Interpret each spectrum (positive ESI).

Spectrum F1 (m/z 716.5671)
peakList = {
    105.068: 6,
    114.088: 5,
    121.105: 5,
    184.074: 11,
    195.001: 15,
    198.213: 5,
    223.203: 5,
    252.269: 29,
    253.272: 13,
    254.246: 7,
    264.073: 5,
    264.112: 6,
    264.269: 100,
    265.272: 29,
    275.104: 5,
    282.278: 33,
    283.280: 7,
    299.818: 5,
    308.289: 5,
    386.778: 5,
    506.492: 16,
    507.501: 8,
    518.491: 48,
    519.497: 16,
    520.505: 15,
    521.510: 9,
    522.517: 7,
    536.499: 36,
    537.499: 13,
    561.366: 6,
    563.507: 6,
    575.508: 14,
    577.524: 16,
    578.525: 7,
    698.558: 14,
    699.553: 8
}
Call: A weak lead: HexCer 34:1;O3, C40H77NO9, [M+H]+. (p = 0.69). Observed at 10.9 min.
Assigned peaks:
- m/z 698.558 C40H76NO8+ (loss of H2O)
- m/z 536.499 C38H64O+•
- m/z 521.510 C38H65+
- m/z 520.505 C34H66NO2+
- m/z 518.491 C34H64NO2+
- m/z 506.492 C33H64NO2+
- m/z 282.278 C18H36NO+
- m/z 264.269 C18H34N+
- m/z 264.073 C9H14NO8+
- m/z 254.246 C16H32NO+
- m/z 252.269 C17H34N+
- m/z 184.074 C12H10NO+

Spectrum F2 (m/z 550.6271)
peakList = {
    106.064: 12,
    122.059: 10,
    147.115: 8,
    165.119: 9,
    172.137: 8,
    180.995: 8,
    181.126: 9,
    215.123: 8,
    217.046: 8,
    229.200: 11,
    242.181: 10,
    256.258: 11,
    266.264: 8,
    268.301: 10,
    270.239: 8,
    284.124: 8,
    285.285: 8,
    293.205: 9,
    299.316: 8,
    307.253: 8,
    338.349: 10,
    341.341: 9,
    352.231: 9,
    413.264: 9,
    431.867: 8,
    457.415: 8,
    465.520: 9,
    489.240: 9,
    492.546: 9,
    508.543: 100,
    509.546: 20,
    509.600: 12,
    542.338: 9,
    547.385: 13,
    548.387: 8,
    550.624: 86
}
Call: Best ion formula, uncertain: C38H80N+. A better scan would help confirm this. Some main peaks are unassigned, so the spectrum may be mixed. Observed at 11.1 min.

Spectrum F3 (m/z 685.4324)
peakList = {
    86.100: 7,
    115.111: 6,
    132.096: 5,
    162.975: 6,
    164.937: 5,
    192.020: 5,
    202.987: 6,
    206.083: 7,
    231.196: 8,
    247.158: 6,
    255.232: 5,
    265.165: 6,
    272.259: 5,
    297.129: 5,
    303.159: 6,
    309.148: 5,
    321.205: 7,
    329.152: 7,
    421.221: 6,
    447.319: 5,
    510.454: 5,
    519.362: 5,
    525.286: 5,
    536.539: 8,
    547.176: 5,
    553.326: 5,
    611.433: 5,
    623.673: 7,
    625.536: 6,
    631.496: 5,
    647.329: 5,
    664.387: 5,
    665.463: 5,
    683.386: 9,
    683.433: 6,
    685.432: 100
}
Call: Best ion formula, uncertain: C42H63NaO4P+. Another ion of the same compound would help confirm this. Observed at 11.4 min.

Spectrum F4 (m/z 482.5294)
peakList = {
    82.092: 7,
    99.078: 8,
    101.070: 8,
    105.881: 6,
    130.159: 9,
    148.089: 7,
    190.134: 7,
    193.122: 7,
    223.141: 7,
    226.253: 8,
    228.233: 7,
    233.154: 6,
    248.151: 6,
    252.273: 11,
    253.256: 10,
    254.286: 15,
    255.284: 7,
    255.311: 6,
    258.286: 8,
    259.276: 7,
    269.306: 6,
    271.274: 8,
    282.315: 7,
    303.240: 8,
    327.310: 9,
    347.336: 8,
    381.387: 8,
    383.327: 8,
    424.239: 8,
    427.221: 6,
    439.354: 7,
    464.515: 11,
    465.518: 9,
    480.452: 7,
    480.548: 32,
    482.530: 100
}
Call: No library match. No confident formula. Low-mass fragments fit 130.159 C8H20N+, 101.070 C4H9N2O+. Observed at 11.5 min.

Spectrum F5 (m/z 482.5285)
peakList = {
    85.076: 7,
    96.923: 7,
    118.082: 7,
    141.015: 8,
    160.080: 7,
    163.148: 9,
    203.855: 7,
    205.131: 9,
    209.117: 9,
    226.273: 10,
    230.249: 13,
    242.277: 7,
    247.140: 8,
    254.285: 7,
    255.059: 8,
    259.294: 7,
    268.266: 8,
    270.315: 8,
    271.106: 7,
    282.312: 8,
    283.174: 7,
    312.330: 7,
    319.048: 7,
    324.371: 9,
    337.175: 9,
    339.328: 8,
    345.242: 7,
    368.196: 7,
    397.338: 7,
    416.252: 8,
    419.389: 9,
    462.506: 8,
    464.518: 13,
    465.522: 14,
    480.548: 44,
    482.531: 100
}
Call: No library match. No confident formula. Mass differences fit H2O to 464.518. Low-mass fragments fit 163.148 C12H19+, 85.076 C4H9N2+. Observed at 12.0 min.

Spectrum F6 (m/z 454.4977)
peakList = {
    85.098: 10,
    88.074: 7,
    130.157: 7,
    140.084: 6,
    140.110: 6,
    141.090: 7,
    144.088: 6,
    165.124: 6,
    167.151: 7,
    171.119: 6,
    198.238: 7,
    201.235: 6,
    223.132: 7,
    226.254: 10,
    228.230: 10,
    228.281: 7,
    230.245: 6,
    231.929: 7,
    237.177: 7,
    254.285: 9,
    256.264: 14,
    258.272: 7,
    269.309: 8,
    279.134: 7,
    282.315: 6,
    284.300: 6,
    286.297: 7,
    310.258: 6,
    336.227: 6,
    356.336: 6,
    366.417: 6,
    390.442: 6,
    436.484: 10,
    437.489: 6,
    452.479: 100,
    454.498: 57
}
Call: Best ion formula, uncertain: C30H64NO+. Observed at 12.1 min.

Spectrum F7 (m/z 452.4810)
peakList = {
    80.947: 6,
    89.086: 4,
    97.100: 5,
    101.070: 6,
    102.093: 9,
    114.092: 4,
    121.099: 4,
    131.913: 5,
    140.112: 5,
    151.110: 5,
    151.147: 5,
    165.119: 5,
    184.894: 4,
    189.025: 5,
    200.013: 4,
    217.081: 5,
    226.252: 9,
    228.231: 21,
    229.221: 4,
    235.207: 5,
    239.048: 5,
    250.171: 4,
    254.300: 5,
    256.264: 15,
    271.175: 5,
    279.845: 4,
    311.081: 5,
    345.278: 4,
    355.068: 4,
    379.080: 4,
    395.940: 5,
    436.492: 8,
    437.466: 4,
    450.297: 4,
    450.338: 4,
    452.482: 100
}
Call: Best ion formula, uncertain: C30H62NO+. A better scan would help confirm this. Observed at 12.1 min.

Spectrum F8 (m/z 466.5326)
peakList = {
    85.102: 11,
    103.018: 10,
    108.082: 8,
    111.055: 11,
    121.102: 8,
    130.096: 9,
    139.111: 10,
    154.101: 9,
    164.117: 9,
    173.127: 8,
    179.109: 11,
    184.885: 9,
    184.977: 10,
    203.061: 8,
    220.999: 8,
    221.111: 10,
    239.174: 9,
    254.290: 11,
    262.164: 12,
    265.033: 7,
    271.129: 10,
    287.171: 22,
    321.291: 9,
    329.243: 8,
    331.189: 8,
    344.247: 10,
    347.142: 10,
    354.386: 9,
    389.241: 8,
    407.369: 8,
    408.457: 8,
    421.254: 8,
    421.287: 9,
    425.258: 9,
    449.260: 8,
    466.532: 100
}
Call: Best ion formula, uncertain: C32H68N+. A better scan would help confirm this. Observed at 12.1 min.

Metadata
Acquired on: maXis
Run type: medium control
Data set: Bicarbonate and Pseudomonas 3D
